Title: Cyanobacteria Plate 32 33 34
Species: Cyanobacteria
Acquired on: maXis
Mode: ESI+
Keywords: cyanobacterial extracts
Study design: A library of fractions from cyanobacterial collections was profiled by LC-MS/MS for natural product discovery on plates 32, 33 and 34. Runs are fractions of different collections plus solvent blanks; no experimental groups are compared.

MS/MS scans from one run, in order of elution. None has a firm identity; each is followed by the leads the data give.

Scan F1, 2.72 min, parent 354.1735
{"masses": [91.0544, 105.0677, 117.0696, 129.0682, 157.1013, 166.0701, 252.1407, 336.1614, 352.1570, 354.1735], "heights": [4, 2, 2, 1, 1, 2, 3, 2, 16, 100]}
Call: C18H28NO4S+; most likely C18H27NO4S as [M+H]+. No structure assigned.

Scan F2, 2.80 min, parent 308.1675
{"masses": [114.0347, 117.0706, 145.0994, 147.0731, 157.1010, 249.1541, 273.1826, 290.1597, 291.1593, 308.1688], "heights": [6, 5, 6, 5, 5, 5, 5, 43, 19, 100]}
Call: Small ions: 157.1010 C12H13+, 117.0706 C9H9+.

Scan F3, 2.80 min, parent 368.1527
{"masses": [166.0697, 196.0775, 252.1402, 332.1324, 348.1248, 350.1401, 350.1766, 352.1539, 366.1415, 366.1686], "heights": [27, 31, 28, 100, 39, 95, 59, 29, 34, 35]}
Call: Ion formula probably C18H26NO5S+. This scan alone may not settle the call.
Chance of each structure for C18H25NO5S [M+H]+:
- 26% Estriol sulfamate, CC12CCC3c4ccc(OS(N)(=O)=O)cc4CCC3C1CC(O)C2O
- 74% none of these
Assigned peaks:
- 350.1401 C18H24NO4S+
- 332.1324 C18H22NO3S+
- 252.1402 C14H22NOS+

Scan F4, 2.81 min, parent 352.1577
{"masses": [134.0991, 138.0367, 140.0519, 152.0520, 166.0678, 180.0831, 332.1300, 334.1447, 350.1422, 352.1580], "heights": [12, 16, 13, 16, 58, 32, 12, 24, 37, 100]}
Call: Ion formula probably C18H26NO4S+. May be an in-source fragment.
Assigned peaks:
- 352.1580 C18H26NO4S+ precursor
- 334.1447 C18H24NO3S+
- 180.0831 C10H14NS+
- 166.0678 C9H12NS+
- 152.0520 C8H10NS+
- 140.0519 C7H10NS+
- 138.0367 C7H8NS+
- 134.0991 C6H16NS+

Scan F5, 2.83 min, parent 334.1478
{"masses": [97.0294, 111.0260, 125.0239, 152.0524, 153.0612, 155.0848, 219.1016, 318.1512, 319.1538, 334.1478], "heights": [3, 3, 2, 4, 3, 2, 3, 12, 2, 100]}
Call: Ion formula probably C18H24NO3S+. This scan alone may not settle the call.
Chance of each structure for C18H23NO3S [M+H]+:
- 16% ciglitazone, CC1(COc2ccc(CC3SC(=O)N=C3O)cc2)CCCCC1
- 84% none of these
Assigned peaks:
- 334.1478 C18H24NO3S+ precursor
- 219.1016 C13H15O3+
- 155.0848 C12H11+
- 153.0612 C8H11NS+•
- 152.0524 C8H10NS+
- 125.0239 C6H5O3+
- 111.0260 C6H7S+
- 97.0294 C5H5O2+

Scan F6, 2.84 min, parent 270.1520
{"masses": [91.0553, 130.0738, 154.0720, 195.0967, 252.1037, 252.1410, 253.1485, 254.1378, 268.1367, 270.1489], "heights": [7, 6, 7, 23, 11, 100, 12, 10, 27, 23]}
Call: Formula candidates: C14H24NO2S+ (54% of fragment height). Neutral losses: H2O to 252.1410. Small ions: 91.0553 C7H7+.

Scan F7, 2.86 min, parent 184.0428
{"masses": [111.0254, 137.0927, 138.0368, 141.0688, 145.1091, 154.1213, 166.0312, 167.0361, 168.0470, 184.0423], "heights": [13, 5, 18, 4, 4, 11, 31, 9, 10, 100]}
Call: C8H10NO2S+; most likely C8H9NO2S as [M+H]+. No structure assigned.
Assigned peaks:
- 184.0423 C8H10NO2S+ precursor
- 166.0312 C8H8NOS+
- 138.0368 C7H8NS+
- 111.0254 C6H7S+

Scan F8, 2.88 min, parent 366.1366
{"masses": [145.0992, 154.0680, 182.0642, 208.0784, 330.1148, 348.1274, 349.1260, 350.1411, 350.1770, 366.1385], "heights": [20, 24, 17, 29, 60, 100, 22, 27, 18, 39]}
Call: Ion formula probably C18H24NO5S+.
Assigned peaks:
- 366.1385 C18H24NO5S+ precursor
- 348.1274 C18H22NO4S+
- 330.1148 C18H20NO3S+
- 208.0784 C11H14NOS+
- 182.0642 C9H12NOS+
- 154.0680 C8H12NS+

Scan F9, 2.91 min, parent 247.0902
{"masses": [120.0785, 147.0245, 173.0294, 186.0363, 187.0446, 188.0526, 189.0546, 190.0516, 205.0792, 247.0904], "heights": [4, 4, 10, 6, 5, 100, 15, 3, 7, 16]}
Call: Formula candidates: C13H15N2OS+ (47% of fragment height).

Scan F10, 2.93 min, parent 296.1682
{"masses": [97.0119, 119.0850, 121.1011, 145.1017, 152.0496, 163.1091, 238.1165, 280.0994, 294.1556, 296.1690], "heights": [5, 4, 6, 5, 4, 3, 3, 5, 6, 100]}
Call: Ion formula probably C16H26NO2S+.

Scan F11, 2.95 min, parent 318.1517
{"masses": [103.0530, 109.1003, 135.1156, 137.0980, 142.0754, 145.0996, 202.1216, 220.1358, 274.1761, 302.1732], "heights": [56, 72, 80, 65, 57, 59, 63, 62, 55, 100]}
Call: Ion formula probably C16H25NNaO2S+. This ion alone may not settle the call.
Assigned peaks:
- 274.1761 C15H25NNaO2+
- 220.1358 C10H22NO2S+
- 202.1216 C13H16NO+
- 109.1003 C8H13+

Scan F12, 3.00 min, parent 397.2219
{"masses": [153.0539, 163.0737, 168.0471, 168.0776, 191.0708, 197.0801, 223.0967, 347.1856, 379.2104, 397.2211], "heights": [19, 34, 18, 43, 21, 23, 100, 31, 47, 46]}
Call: C21H33O7+; most likely C21H32O7 as [M+H]+. No structure assigned.
Assigned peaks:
- 397.2211 C21H33O7+ precursor
- 379.2104 C21H31O6+
- 347.1856 C20H27O5+
- 223.0967 C12H15O4+
- 197.0801 C10H13O4+
- 191.0708 C11H11O3+
- 168.0776 C9H12O3+•
- 153.0539 C8H9O3+

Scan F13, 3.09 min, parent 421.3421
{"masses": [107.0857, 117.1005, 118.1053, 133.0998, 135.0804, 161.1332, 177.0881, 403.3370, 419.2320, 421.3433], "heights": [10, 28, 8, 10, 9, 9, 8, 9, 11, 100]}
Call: Small ions: 161.1332 C12H17+, 107.0857 C8H11+.

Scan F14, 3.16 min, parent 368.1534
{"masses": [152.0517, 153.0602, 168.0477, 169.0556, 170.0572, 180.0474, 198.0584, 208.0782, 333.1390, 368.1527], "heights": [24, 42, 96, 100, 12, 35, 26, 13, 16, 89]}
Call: Formula candidates: C18H26NO5S+ (97% of fragment height). Top candidate: [M+H]+ of C18H25NO5S. Under C18H26NO5S+: peaks explained: 208.0782 C11H14NOS+, 198.0584 C9H12NO2S+, 180.0474 C9H10NOS+, 168.0477 C8H10NOS+, 152.0517 C8H10NS+.

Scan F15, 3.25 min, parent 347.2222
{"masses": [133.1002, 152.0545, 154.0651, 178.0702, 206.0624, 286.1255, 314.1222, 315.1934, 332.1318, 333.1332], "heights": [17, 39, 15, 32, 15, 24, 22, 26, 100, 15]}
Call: Ion formula probably C21H31O4+. Much of the strong signal is not assigned to this ion.

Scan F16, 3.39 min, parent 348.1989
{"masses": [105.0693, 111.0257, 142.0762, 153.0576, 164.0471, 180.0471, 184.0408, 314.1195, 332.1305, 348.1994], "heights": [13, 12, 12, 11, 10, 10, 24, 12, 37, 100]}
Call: Small ions: 105.0693 C8H9+.

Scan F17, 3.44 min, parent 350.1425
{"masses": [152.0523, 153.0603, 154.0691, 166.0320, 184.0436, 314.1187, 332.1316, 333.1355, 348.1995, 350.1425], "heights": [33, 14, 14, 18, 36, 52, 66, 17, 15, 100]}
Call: C18H24NO4S+; most likely C18H23NO4S as [M+H]+. No structure assigned.
Assigned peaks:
- 350.1425 C18H24NO4S+ precursor
- 332.1316 C18H22NO3S+
- 314.1187 C18H20NO2S+
- 184.0436 C8H10NO2S+
- 166.0320 C8H8NOS+
- 154.0691 C8H12NS+
- 153.0603 C8H11NS+•
- 152.0523 C8H10NS+

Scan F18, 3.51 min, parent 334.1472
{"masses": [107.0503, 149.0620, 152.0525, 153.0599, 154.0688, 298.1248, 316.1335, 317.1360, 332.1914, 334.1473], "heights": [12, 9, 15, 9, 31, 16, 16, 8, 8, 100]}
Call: C18H24NO3S+; most likely C18H23NO3S as [M+H]+. No structure assigned. This scan alone may not settle the call.
Assigned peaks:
- 334.1473 C18H24NO3S+ precursor
- 298.1248 C18H20NOS+
- 154.0688 C8H12NS+
- 153.0599 C8H11NS+•
- 152.0525 C8H10NS+
- 149.0620 C6H13O2S+

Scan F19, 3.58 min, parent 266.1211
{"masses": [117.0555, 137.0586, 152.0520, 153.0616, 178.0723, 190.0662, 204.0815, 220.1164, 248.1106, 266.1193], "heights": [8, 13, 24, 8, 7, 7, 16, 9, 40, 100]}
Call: Ion formula probably C14H20NO2S+.
Assigned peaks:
- 266.1193 C14H20NO2S+ precursor
- 248.1106 C14H18NOS+
- 220.1164 C13H18NS+
- 153.0616 C8H11NS+•
- 152.0520 C8H10NS+
- 137.0586 C8H9O2+

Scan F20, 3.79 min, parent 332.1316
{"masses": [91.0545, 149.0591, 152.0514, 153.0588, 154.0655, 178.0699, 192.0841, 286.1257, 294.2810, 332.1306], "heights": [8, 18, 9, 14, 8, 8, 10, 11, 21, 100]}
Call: Neutral losses: CH2O2 to 286.1257. Small ions: 91.0545 C7H7+. Possible markers: 91.0545 (benzyl or tropylium).

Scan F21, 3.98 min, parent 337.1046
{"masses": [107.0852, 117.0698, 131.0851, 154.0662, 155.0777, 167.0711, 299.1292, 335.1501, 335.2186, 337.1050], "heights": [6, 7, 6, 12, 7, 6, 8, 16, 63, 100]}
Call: Small ions: 167.0711 C9H11O3+, 131.0851 C10H11+, 117.0698 C9H9+, 107.0852 C8H11+.

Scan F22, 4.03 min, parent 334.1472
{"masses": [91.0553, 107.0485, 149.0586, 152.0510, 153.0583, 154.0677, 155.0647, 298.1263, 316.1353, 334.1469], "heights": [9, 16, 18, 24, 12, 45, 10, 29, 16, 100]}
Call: [M+H]+ of C18H23NO3S; best candidate, uncertain: ciglitazone, CC1(COc2ccc(CC3SC(=O)N=C3O)cc2)CCCCC1.
Chance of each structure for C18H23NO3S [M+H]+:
- 57% ciglitazone, CC1(COc2ccc(CC3SC(=O)N=C3O)cc2)CCCCC1
- 43% none of these
Assigned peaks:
- 334.1469 C18H24NO3S+ precursor
- 316.1353 C18H22NO2S+
- 298.1263 C18H20NOS+
- 154.0677 C8H12NS+
- 153.0583 C5H13O3S+
- 149.0586 C9H9O2+
- 107.0485 C7H7O+
- 91.0553 C7H7+

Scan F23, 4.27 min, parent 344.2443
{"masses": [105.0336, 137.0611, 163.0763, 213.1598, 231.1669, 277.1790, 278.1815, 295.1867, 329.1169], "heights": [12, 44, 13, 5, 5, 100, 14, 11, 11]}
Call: Ion formula probably C18H34NO5+.
Chance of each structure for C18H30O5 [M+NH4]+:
- 20% CCC=C(C)C=CCCCC1(OC)CC(C)C(CC(=O)O)OO1
- 80% none of these
Assigned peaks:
- 277.1790 C17H25O3+
- 163.0763 C10H11O2+
- 105.0336 C7H5O+

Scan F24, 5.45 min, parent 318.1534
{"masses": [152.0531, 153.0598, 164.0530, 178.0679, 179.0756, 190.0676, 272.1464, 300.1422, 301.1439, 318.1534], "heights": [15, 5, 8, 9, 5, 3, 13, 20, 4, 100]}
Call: Formula candidates: C18H24NO2S+ (91% of fragment height). Top candidate: [M+H]+ of C18H23NO2S. Under C18H24NO2S+: peaks explained: 300.1422 C18H22NOS+, 272.1464 C17H22NS+, 190.0676 C11H12NS+, 178.0679 C10H12NS+, 164.0530 C9H10NS+, 152.0531 C8H10NS+. Neutral losses: H2O to 300.1422, CH2O2 to 272.1464.

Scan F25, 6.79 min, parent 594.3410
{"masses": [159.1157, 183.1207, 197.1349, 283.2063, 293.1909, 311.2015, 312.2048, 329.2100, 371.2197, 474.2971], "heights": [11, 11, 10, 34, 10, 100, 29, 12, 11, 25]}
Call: Unknown.

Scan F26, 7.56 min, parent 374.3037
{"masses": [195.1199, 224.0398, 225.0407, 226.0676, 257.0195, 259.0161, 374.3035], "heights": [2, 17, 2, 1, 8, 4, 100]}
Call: Ion formula probably C24H40NO2+. This scan alone may not settle the call.

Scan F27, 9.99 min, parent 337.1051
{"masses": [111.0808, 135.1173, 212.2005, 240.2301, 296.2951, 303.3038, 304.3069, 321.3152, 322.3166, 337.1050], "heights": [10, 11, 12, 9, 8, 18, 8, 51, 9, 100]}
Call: Ion formula probably C18H18NaO5+.

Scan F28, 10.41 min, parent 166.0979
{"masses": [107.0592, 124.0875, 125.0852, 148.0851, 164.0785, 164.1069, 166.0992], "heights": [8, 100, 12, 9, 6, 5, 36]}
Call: C8H12N3O+; most likely C8H11N3O as [M+H]+. No structure assigned. This scan alone may not settle the call.
Assigned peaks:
- 166.0992 C8H12N3O+ precursor
- 124.0875 C6H10N3+
